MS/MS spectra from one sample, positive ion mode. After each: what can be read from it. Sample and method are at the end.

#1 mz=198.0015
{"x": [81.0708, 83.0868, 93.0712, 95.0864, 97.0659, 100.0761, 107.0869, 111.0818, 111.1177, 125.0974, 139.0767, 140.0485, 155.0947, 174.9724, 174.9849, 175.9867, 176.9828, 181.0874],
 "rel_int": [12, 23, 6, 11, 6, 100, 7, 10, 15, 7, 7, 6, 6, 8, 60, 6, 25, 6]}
Not annotated. Retention 0.3 min.

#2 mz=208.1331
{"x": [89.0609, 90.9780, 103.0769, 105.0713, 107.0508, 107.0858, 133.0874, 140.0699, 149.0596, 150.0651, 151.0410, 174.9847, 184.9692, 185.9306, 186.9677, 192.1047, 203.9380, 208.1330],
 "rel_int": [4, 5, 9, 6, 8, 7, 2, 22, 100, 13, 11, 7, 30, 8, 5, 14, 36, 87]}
The ion is C12H18NO2+. Retention 0.3 min.

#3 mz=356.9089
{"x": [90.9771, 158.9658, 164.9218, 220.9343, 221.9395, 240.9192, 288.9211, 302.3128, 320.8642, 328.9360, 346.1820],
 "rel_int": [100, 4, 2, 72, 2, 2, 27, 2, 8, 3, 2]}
Likely inorganic or metal-containing ion. A better scan would help confirm this. Estimated probability 0.78. Retention 0.3 min.

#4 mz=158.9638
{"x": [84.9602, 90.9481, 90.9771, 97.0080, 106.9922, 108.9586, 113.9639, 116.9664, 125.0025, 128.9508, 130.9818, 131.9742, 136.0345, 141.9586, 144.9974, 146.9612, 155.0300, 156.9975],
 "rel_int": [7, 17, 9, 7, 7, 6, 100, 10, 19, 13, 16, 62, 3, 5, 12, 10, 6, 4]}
Likely inorganic or metal-containing ion. Estimated probability 0.80. Retention 0.4 min.

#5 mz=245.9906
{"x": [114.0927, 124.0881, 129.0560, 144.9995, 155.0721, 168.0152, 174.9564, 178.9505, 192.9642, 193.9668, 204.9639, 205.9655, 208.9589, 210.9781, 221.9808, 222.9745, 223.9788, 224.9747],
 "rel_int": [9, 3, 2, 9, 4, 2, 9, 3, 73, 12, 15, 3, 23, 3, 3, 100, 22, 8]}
Likely inorganic or metal-containing ion. Estimated probability 0.80. Retention 0.4 min.

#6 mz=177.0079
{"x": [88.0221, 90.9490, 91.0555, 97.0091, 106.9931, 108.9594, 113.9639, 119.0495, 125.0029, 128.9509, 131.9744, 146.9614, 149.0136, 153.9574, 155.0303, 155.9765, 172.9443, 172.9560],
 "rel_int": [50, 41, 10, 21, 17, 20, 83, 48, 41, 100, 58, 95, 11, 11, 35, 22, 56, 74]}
Likely inorganic or metal-containing ion. Estimated probability 0.80. Retention 0.4 min.

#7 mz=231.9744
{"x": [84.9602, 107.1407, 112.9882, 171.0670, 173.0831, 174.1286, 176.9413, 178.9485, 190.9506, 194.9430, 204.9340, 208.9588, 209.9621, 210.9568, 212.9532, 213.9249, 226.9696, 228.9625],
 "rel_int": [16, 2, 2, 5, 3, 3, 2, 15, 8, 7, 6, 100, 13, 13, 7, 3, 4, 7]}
Likely inorganic or metal-containing ion. Estimated probability 0.80. Retention 0.6 min.

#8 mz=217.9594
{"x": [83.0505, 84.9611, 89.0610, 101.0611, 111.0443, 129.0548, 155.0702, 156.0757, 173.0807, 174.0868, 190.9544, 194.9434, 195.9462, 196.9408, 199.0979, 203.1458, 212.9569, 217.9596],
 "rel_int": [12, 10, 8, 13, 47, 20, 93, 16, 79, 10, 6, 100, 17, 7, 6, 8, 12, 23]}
Likely inorganic or metal-containing ion. A better scan would help confirm this. Estimated probability 0.78. Retention 0.7 min.

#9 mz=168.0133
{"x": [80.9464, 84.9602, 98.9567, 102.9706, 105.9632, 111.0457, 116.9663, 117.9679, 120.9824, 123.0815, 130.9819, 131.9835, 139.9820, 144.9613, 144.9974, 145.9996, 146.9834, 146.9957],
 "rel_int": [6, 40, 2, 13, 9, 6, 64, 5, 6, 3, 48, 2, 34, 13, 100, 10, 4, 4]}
Likely inorganic or metal-containing ion. Estimated probability 0.80. Retention 0.9 min.

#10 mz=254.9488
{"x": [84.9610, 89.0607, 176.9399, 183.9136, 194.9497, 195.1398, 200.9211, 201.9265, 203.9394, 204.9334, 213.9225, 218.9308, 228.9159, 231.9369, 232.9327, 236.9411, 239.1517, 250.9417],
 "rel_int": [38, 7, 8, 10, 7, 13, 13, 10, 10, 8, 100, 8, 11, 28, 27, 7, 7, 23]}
Likely inorganic or metal-containing ion. Estimated probability 0.80. Retention 0.9 min.

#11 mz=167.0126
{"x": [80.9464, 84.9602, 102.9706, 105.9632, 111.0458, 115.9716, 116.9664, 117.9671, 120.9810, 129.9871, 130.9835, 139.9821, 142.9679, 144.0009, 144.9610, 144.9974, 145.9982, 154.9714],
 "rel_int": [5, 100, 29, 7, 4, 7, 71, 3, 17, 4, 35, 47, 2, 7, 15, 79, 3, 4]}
Likely inorganic or metal-containing ion. Estimated probability 0.80. Retention 0.9 min.

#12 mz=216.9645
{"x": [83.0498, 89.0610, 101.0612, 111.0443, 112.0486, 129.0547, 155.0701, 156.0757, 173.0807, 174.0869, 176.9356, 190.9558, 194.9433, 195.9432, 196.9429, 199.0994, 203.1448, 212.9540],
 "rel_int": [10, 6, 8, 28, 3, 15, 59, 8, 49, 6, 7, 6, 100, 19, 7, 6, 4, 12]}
Not annotated. Retention 1.1 min.

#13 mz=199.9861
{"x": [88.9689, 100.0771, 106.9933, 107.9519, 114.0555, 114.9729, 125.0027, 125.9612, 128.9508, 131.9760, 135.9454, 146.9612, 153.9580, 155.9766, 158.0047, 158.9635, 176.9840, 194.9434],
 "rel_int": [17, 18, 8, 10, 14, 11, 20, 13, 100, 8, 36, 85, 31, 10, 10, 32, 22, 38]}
Likely inorganic or metal-containing ion. Estimated probability 0.80. Retention 2.3 min.

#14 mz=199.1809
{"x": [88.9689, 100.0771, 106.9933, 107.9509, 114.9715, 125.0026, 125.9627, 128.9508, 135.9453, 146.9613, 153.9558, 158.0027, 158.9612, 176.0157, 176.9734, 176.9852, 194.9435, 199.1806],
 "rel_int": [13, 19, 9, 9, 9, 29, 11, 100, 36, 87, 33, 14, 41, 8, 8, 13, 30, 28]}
Tentative composition C11H23N2O+. This ion alone may not settle the call. Some main peaks are unassigned, so the spectrum may be mixed. Retention 2.4 min.

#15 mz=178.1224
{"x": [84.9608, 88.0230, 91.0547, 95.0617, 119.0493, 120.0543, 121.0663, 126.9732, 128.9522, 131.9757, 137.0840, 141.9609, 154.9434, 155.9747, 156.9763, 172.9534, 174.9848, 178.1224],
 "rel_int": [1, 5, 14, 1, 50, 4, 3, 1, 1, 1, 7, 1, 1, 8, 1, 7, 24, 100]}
The ion is C11H16NO+. A better scan would help confirm this. Estimated probability 0.98. Retention 2.4 min.
Candidates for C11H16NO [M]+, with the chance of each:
  trimethyl(phenacyl)azanium, C[N+](C)(C)CC(=O)c1ccccc1, p=0.14
  [(E)-2-(4-hydroxyphenyl)ethenyl]-trimethylazanium, C[N+](C)(C)C=Cc1ccc(O)cc1, p=0.04
  trimethyl-(4-methylbenzoyl)azanium, Cc1ccc(C(=O)[N+](C)(C)C)cc1, p=0.03
  not listed, p=0.79
Peak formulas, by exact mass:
  91.0547: C7H7+
  119.0493: C8H7O+
  121.0663: C8H9O+
  137.0840: C8H11NO+•
  178.1224: C11H16NO+ (precursor)

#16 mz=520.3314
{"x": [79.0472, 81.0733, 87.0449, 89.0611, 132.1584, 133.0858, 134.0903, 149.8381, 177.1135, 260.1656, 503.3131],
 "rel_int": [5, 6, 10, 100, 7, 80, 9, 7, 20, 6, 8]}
Tentative composition C22H50NO12+. This ion alone may not settle the call. Estimated probability 0.89. Retention 2.5 min.
Peak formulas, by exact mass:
  87.0449: C4H7O2+
  133.0858: C6H13O3+
  177.1135: C8H17O4+
  260.1656: C16H22NO2+

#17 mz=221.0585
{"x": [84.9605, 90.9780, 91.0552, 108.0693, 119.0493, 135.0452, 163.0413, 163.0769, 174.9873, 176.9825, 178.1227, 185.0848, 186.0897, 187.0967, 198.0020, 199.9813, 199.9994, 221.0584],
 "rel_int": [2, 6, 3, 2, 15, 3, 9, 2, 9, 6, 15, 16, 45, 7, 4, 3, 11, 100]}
The ion is C10H10ClN4+. A better scan would help confirm this. Retention 2.5 min.

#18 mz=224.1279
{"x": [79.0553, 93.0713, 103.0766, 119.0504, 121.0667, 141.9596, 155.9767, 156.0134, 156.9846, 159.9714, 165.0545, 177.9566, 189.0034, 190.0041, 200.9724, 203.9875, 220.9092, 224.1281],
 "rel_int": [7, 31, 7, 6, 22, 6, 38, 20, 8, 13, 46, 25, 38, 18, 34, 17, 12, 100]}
Tentative composition C12H18NO3+. A better scan would help confirm this. Some main peaks are unassigned, so the spectrum may be mixed. Retention 2.6 min.

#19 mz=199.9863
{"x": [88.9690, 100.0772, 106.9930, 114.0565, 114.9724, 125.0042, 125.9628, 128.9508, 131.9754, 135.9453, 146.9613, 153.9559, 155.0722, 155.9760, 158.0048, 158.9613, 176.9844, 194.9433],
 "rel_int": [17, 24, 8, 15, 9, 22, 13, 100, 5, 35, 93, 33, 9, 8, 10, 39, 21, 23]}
Likely inorganic or metal-containing ion. Estimated probability 0.80. Retention 2.8 min.

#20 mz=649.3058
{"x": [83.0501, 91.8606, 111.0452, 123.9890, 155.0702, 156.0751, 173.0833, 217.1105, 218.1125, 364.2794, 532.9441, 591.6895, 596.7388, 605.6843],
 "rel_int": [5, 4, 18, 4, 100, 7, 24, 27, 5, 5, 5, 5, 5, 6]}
Small ions: 173.0833 C9H9N4+, 83.0501 C5H7O+. Retention 2.9 min.

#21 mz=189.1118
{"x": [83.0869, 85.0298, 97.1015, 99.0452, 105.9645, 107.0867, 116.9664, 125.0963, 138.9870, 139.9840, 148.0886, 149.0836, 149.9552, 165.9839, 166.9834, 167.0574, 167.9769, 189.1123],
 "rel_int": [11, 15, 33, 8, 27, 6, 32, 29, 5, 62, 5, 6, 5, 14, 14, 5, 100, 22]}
Tentative composition C9H17O4+. Possibly formed in the source. Some main peaks are unassigned, so the spectrum may be mixed. Retention 3.0 min.

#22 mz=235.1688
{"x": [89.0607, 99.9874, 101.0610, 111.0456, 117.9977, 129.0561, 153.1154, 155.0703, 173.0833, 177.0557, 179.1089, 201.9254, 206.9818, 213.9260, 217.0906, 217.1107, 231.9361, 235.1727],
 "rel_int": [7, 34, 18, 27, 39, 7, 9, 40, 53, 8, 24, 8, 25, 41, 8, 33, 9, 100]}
Small ions: 89.0607 C4H9O2+. Retention 3.0 min.

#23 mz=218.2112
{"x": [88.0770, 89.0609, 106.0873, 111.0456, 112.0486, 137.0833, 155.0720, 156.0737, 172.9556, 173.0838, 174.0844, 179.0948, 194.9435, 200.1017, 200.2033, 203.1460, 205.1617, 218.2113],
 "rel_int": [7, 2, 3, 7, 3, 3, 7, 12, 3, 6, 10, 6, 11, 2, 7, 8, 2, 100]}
The ion is C12H28NO2+. Retention 3.0 min.

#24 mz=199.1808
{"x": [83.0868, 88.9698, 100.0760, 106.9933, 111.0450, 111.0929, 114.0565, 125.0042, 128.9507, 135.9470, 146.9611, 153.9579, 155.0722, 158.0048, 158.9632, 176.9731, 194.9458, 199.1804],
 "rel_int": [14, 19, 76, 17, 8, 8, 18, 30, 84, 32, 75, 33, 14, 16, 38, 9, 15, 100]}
Tentative composition C11H23N2O+. This spectrum alone may not be enough to confirm it. Some main peaks are unassigned, so the spectrum may be mixed. Retention 3.1 min.

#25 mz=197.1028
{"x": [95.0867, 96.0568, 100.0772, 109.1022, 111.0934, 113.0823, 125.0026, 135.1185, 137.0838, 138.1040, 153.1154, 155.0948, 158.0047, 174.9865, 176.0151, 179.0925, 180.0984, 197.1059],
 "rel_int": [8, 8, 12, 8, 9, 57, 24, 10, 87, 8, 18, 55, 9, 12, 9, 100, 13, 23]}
Tentative composition C8H13N4O2+. A better scan would help confirm this. Retention 3.2 min.

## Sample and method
Source given for the study: Homo sapiens
Instrument: Q Exactive
Study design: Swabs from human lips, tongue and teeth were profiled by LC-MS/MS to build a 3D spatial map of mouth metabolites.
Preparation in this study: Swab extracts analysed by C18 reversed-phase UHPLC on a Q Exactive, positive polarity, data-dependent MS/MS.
This injection: method: C18 RP-UHPLC, Q Exactive, positive mode
Title: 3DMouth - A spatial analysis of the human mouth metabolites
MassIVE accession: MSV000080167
